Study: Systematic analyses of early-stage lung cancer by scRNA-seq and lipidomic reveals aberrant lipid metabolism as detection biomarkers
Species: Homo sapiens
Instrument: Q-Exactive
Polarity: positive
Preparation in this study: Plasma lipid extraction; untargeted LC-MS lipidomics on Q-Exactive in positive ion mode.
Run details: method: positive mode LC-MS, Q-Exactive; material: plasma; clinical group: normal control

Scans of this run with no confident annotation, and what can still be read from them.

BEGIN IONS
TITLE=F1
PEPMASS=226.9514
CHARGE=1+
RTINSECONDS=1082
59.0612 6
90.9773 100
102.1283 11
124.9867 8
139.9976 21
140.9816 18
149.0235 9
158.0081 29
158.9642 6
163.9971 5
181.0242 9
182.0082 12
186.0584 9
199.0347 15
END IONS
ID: Probably not a sample metabolite as such: salt cluster ion, C3HO4F3Na3+. (p = 0.94)

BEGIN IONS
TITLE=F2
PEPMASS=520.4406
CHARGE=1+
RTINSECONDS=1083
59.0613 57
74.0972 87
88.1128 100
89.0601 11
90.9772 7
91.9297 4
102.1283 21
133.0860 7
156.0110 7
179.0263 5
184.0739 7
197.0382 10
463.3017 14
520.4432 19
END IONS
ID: By mass alone: 102.1283 C6H16N+, 89.0601 C4H9O2+, 88.1128 C5H14N+, 74.0972 C4H12N+, 59.0613 C2H7N2+. No confident formula. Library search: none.

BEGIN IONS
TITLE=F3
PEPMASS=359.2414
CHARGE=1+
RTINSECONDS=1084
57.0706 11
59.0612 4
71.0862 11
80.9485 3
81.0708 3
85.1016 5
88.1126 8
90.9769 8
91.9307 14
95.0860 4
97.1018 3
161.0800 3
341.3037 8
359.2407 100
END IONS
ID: Ion formula C17H36NaO6+; adduct and structure open. Another ion of the same compound would help confirm this.

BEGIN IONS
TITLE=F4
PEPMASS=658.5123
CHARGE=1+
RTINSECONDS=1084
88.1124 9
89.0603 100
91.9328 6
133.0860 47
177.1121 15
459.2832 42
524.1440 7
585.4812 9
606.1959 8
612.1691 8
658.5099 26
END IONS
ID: Likely formula C33H68O11 ([M+NH4]+, ion C33H72NO11+). Likely class: Organooxygen compounds. (p = 0.76).
Annotated peaks: 89.0603: C4H9O2+ | 133.0860: C6H13O3+ | 177.1121: C8H17O4+ | 459.2832: C20H43O11+ (loss of C13H29N) | 658.5099: C33H72NO11+ precursor
Structure candidates for C33H68O11 [M+NH4]+, most likely first: 14% C13-Alcohol-10-ethoxylate, CCCCCCCCCCCCCOCCOCCOCCOCCOCCOCCOCCOCCOCCOCCO | 14% CCCCCCCCCCCC(C)OCCOCCOCCOCCOCCOCCOCCOCCOCCOCCO | 5% CC(C)CCCCCCCCCCOCCOCCOCCOCCOCCOCCOCCOCCOCCOCCO | 67% other

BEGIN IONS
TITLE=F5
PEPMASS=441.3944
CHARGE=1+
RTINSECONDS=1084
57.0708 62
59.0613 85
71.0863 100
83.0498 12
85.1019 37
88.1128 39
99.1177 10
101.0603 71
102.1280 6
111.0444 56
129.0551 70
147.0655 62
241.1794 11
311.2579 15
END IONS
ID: Likely formula C27H52O4 ([M+H]+, ion C27H53O4+). (p = 0.90).
Annotated peaks: 57.0708: C4H9+ | 71.0863: C5H11+ | 83.0498: C5H7O+ | 85.1019: C6H13+ | 99.1177: C7H15+ | 101.0603: C5H9O2+ | 111.0444: C6H7O2+ | 129.0551: C6H9O3+ | 147.0655: C6H11O4+ | 241.1794: C14H25O3+ | 311.2579: C19H35O3+ (loss of C8H18O)
Structure candidates for C27H52O4 [M+H]+, most likely first: 14% CCCCCCCCCCCCCOC(=O)CCCCC(=O)OCCCCCCCC (in silico) | 86% other

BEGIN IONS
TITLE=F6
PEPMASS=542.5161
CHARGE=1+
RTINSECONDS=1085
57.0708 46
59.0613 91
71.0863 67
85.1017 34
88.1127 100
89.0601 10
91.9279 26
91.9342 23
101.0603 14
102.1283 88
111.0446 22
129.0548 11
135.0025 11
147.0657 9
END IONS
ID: By mass alone: 102.1283 C6H16N+, 89.0601 C4H9O2+, 88.1127 C5H14N+, 85.1017 C6H13+, 71.0863 C5H11+, 59.0613 C2H7N2+, 57.0708 C4H9+. No confident formula. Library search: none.

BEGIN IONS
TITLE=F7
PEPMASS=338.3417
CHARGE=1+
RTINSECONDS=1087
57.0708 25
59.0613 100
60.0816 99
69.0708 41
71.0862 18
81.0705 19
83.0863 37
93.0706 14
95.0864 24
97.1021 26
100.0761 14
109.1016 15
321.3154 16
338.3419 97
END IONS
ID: Likely formula C22H43NO ([M+H]+, ion C22H44NO+). (p = 0.81).
Annotated peaks: 57.0708: C4H9+ | 60.0816: C3H10N+ | 69.0708: C5H9+ | 71.0862: C5H11+ | 81.0705: C6H9+ | 83.0863: C6H11+ | 93.0706: C7H9+ | 95.0864: C7H11+ | 97.1021: C7H13+ | 100.0761: C5H10NO+ | 109.1016: C8H13+ | 321.3154: C22H41O+ (loss of NH3) | 338.3419: C22H44NO+ precursor

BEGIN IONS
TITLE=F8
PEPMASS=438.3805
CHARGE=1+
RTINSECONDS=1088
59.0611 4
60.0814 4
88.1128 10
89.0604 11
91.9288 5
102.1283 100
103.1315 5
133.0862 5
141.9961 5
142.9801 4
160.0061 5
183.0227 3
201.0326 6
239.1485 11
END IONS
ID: By mass alone: 102.1283 C6H16N+, 89.0604 C4H9O2+, 88.1128 C5H14N+. No confident formula. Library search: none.

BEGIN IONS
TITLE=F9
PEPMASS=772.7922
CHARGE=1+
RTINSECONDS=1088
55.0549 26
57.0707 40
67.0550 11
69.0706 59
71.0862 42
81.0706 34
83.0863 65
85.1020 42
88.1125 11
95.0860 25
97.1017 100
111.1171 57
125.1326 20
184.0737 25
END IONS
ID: By mass alone: 125.1326 C9H17+, 111.1171 C8H15+, 97.1017 C7H13+, 95.0860 C7H11+, 88.1125 C5H14N+, 85.1020 C6H13+, 83.0863 C6H11+, 81.0706 C6H9+, 71.0862 C5H11+, 69.0706 C5H9+, 67.0550 C5H7+, 57.0707 C4H9+, 55.0549 C4H7+. No confident formula. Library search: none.

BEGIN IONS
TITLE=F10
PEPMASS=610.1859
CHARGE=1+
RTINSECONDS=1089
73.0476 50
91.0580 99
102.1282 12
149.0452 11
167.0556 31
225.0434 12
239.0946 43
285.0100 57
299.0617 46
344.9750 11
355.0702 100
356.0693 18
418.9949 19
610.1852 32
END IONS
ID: Reads as siloxane background ion. (p = 0.95)

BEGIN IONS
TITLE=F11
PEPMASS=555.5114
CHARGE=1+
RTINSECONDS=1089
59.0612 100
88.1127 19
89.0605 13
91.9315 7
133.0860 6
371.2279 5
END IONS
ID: By mass alone: 89.0605 C4H9O2+, 88.1127 C5H14N+, 59.0612 C2H7N2+. Tentative formulas, best first: C33H67N2O4+ 0.36. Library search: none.

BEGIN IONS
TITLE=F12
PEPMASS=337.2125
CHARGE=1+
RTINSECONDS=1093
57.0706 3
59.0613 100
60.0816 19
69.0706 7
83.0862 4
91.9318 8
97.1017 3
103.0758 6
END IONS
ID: By mass alone: 69.0706 C5H9+, 60.0816 C3H10N+, 59.0613 C2H7N2+. Tentative formulas, best first: C18H29N2O4+ 0.45. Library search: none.

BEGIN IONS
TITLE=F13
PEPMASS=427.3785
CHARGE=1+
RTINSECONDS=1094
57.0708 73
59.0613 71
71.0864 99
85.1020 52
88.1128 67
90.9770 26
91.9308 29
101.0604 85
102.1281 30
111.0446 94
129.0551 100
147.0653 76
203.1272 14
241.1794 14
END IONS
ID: Likely formula C26H50O4 ([M+H]+, ion C26H51O4+). Likely class: Fatty Acyls. A better scan would help confirm this. (p = 0.88).
Annotated peaks: 57.0708: C4H9+ | 71.0864: C5H11+ | 85.1020: C6H13+ | 101.0604: C5H9O2+ | 111.0446: C6H7O2+ | 129.0551: C6H9O3+ | 147.0653: C6H11O4+ | 203.1272: C10H19O4+ | 241.1794: C14H25O3+ (loss of C12H26O)

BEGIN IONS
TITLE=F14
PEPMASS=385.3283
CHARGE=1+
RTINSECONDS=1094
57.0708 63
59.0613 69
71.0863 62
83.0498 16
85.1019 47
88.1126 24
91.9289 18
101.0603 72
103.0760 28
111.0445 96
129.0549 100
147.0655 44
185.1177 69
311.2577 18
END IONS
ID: Likely formula C23H44O4 ([M+H]+, ion C23H45O4+). Likely class: Fatty Acyls. (p = 0.77).
Annotated peaks: 57.0708: C4H9+ | 71.0863: C5H11+ | 83.0498: C5H7O+ | 85.1019: C6H13+ | 101.0603: C5H9O2+ | 103.0760: C5H11O2+ | 111.0445: C6H7O2+ | 129.0549: C6H9O3+ | 147.0655: C6H11O4+ | 185.1177: C10H17O3+ | 311.2577: C19H35O3+ (loss of C4H10O)
Structure candidates for C23H44O4 [M+H]+, most likely first: 8% CCCCCCCCCCCCCOC(=O)CCCCC(=O)OCC(C)C (in silico) | 3% CCCCCCCCCCCCCOC(=O)CCCCC(=O)OCCCC (in silico) | 89% other

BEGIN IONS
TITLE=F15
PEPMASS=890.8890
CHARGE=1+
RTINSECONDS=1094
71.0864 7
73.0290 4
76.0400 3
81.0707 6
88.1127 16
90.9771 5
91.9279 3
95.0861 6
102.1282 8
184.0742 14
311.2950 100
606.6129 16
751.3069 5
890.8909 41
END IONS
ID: [M+H]+ of C58H115NO4; a weak lead is CCCCCCCCCCCCCCCCCCN(CCOC(=O)CCCCCCCCCCCCCCCCC)CCOC(=O)CCCCCCCCCCCCCCCCC or something close to it. (p = 0.51).
Annotated peaks: 71.0864: C5H11+ | 73.0290: C3H5O2+ | 81.0707: C6H9+ | 88.1127: C5H14N+ | 95.0861: C7H11+ | 102.1282: C6H16N+ | 311.2950: C20H39O2+ | 890.8909: C58H116NO4+ precursor
Structure candidates for C58H115NO4 [M+H]+, most likely first: 51% CCCCCCCCCCCCCCCCCCN(CCOC(=O)CCCCCCCCCCCCCCCCC)CCOC(=O)CCCCCCCCCCCCCCCCC | 49% other

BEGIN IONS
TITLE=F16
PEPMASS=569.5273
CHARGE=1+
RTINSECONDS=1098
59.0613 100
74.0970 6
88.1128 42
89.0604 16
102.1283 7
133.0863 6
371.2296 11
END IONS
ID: Tentative composition C34H69N2O4+. Another ion of the same compound would help confirm this. (p = 0.71).
Annotated peaks: 59.0613: C2H7N2+ | 74.0970: C4H12N+ | 88.1128: C5H14N+ | 102.1283: C6H16N+

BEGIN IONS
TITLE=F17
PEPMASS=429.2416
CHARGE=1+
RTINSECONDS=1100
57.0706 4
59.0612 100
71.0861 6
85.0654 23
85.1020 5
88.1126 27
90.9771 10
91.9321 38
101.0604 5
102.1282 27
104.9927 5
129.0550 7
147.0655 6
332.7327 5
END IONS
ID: By mass alone: 102.1282 C6H16N+, 88.1126 C5H14N+, 71.0861 C5H11+, 59.0612 C2H7N2+. No confident formula. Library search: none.

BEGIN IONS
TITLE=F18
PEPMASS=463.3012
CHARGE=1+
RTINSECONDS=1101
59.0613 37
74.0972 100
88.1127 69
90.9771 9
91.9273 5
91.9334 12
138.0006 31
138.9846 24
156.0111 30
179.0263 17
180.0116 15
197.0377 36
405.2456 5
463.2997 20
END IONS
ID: By mass alone: 88.1127 C5H14N+, 74.0972 C4H12N+, 59.0613 C2H7N2+. No confident formula. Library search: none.

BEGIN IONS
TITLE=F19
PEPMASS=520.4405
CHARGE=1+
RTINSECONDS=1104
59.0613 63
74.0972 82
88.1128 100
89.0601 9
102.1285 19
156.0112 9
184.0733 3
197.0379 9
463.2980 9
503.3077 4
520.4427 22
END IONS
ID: By mass alone: 102.1285 C6H16N+, 89.0601 C4H9O2+, 88.1128 C5H14N+, 74.0972 C4H12N+, 59.0613 C2H7N2+. No confident formula. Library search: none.

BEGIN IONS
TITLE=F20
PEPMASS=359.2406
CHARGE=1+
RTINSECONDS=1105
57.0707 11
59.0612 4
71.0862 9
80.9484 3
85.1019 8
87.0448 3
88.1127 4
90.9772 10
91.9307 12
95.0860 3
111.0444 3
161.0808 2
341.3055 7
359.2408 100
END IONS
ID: Ion formula C17H36NaO6+; adduct and structure open. Another ion of the same compound would help confirm this.

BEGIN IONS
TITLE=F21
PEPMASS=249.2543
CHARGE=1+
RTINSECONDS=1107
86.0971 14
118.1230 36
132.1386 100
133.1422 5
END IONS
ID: By mass alone: 132.1386 C7H18NO+, 118.1230 C6H16NO+. No confident formula. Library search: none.

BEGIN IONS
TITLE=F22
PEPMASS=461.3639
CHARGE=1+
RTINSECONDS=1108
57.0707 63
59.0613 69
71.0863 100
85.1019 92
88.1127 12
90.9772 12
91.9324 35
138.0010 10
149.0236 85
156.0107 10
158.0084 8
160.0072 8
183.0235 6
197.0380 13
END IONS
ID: [M+H]+ of C29H48O4; a weak lead is CC(C)CCCCCCCCOC(=O)c1ccccc1C(=O)OCCCCCCCC(C)C or something close to it. Likely class: Benzene and substituted derivatives. (p = 0.50).
Annotated peaks: 57.0707: C4H9+ | 71.0863: C5H11+ | 85.1019: C6H13+ | 149.0236: C8H5O3+
Structure candidates for C29H48O4 [M+H]+, most likely first: 8% CC(C)CCCCCCCCOC(=O)c1ccccc1C(=O)OCCCCCCCC(C)C | 8% 1-O-decyl 2-O-undecyl benzene-1,2-dicarboxylate, CCCCCCCCCCCOC(=O)c1ccccc1C(=O)OCCCCCCCCCC | 5% CC(C)CCCCCCCCCCOC(=O)c1ccccc1C(=O)OCCCCCC(C)C | 4% 1-O-decyl 2-O-(9-methyldecyl) benzene-1,2-dicarboxylate, CCCCCCCCCCOC(=O)c1ccccc1C(=O)OCCCCCCCCC(C)C | 3% 2-O-(8-methylnonyl) 1-O-undecyl benzene-1,2-dicarboxylate, CCCCCCCCCCCOC(=O)c1ccccc1C(=O)OCCCCCCCC(C)C | 72% other

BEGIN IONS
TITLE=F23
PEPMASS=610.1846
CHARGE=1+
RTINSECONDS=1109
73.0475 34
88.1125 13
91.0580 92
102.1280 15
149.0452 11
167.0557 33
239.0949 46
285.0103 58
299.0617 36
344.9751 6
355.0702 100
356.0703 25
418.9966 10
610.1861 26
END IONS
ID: Reads as siloxane background ion. (p = 0.95)

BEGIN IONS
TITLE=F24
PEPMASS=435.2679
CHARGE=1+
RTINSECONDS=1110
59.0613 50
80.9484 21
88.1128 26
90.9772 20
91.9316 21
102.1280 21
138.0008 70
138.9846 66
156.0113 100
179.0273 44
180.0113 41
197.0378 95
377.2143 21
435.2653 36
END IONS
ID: By mass alone: 102.1280 C6H16N+, 88.1128 C5H14N+, 59.0613 C2H7N2+. Tentative formulas, best first: C24H39N2O3S+ 0.24. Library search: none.

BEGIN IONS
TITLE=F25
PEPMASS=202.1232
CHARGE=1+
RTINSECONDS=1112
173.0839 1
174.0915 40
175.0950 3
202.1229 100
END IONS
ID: Tentatively 6-ethoxy-2,4-dimethylquinoline, CCOc1ccc2nc(C)cc(C)c2c1 (C13H15NO, [M+H]+). Likely class: Quinolines and derivatives. (p = 0.67).
Annotated peaks: 174.0915: C11H12NO+ (loss of C2H4) | 202.1229: C13H16NO+ precursor
Structure candidates for C13H15NO [M+H]+, most likely first: 67% 6-ethoxy-2,4-dimethylquinoline, CCOc1ccc2nc(C)cc(C)c2c1 | 33% other

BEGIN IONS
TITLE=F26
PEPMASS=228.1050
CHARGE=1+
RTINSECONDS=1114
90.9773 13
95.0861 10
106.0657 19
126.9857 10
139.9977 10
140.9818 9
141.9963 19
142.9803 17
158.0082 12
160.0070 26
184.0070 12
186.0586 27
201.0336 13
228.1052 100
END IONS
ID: Tentative composition C11H18NO2S+. The call may need more than this one scan.

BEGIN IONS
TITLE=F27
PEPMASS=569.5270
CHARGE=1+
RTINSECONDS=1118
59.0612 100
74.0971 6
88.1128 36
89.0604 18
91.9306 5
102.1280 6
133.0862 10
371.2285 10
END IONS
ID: By mass alone: 102.1280 C6H16N+, 89.0604 C4H9O2+, 88.1128 C5H14N+, 74.0971 C4H12N+, 59.0612 C2H7N2+. Possible markers: 89.0604 (polyethylene glycol unit). Tentative formulas, best first: C34H69N2O4+ 0.40. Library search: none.

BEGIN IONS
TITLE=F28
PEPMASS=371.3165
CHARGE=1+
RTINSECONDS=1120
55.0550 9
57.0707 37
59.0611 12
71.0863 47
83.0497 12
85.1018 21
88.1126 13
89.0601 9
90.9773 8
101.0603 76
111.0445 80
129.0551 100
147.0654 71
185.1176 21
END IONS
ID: [M+H]+ of C22H42O4; probably Di(2-ethylhexyl) adipate, CCCCC(CC)COC(=O)CCCCC(=O)OCC(CC)CCCC or a near isomer. Likely class: Fatty Acyls. (p = 0.87).
Annotated peaks: 55.0550: C4H7+ | 57.0707: C4H9+ | 71.0863: C5H11+ | 83.0497: C5H7O+ | 85.1018: C6H13+ | 101.0603: C5H9O2+ | 111.0445: C6H7O2+ | 129.0551: C6H9O3+ | 147.0654: C6H11O4+ | 185.1176: C10H17O3+ (loss of C12H26O)
Structure candidates for C22H42O4 [M+H]+, most likely first: 43% Di(2-ethylhexyl) adipate, CCCCC(CC)COC(=O)CCCCC(=O)OCC(CC)CCCC | 57% other

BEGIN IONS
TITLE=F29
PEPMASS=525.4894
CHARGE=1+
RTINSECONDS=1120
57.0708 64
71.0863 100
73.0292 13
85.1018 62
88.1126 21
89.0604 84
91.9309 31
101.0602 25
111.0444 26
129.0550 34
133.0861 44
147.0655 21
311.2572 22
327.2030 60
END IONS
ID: Tentative composition C33H65O4+. Likely class: Fatty Acyls. A better scan would help confirm this. (p = 0.75).
Annotated peaks: 57.0708: C4H9+ | 71.0863: C5H11+ | 73.0292: C3H5O2+ | 85.1018: C6H13+ | 101.0602: C5H9O2+ | 111.0444: C6H7O2+ | 129.0550: C6H9O3+ | 147.0655: C6H11O4+ | 311.2572: C19H35O3+
